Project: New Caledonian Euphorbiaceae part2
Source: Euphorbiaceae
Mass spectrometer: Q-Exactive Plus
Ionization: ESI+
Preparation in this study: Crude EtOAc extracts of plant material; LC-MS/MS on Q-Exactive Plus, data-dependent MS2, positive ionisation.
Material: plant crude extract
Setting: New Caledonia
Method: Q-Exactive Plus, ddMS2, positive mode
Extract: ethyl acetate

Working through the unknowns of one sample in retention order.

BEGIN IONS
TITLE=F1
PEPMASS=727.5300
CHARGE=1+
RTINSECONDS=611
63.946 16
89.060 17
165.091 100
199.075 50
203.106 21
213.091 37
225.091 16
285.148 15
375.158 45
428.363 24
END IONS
Low-mass fragments fit 89.060 C4H9O2+.

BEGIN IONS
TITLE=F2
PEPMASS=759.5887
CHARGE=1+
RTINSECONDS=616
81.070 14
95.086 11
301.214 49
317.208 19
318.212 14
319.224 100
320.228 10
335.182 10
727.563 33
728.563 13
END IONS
Low-mass fragments fit 95.086 C7H11+, 81.070 C6H9+.

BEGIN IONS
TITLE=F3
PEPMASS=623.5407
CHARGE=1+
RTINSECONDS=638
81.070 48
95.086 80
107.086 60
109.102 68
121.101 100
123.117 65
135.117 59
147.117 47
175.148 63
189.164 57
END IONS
Low-mass fragments fit 109.102 C8H13+, 107.086 C8H11+, 95.086 C7H11+, 81.070 C6H9+.
